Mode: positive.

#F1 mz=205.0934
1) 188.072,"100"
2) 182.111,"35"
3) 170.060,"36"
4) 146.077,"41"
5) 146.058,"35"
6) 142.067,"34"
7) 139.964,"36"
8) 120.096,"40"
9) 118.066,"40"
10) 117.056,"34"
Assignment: Best ion formula, uncertain: C6H13N4O4+. This scan alone may not settle the call. Much of the strong signal is not assigned to this ion. Retention time: 1.0 min.

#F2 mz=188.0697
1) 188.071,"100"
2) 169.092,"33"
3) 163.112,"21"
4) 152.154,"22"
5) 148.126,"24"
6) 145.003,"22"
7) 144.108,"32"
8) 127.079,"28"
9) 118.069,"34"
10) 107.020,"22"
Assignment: The ion is C11H10NO2+. This scan alone may not settle the call. Much of the strong signal is not assigned to this ion. Retention time: 1.5 min.

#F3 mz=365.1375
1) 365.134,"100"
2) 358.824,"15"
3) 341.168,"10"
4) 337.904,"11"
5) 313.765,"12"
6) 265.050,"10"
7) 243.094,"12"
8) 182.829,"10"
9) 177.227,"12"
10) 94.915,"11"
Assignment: Best ion formula, uncertain: C20H22NaO5+. This ion alone may not settle the call. Retention time: 2.0 min.

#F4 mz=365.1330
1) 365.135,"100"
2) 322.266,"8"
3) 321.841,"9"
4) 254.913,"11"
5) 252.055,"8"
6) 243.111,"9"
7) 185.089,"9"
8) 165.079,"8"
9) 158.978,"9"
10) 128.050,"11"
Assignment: Best ion formula, uncertain: C20H22NaO5+. This ion alone may not settle the call. Retention time: 2.5 min.

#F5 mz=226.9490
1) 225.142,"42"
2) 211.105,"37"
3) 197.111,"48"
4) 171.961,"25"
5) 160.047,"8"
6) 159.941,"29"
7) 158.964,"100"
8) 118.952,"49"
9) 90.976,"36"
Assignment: Reads as inorganic or metal-containing ion. This scan alone may not settle the call. (p = 0.77). Retention time: 9.8 min.

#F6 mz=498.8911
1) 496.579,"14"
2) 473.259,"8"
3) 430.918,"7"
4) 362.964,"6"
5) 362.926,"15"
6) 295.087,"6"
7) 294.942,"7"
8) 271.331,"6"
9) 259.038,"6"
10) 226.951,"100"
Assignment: Reads as inorganic or metal-containing ion. This scan alone may not settle the call. (p = 0.61). Retention time: 9.9 min.

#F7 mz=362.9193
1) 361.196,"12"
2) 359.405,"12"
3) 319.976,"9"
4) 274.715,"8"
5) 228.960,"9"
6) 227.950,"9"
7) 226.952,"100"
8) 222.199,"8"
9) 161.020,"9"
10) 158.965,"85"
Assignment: Reads as inorganic or metal-containing ion. (p = 0.80). Retention time: 9.9 min.

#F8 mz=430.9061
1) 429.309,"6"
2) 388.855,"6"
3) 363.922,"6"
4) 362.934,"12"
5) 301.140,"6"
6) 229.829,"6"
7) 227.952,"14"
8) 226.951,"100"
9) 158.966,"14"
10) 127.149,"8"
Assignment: Reads as inorganic or metal-containing ion. (p = 0.80). Retention time: 9.9 min.

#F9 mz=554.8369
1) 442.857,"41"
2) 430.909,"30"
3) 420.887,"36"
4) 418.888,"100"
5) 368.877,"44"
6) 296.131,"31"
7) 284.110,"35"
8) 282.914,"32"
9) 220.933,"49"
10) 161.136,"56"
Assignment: Reads as inorganic or metal-containing ion. (p = 0.65). Retention time: 10.2 min.

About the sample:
Source: Homo sapiens
Instrument: maXis
Extract: ethanol-water (1:1)
Method: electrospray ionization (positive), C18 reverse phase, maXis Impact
Material: skin swab
Clinical group: healthy
Project: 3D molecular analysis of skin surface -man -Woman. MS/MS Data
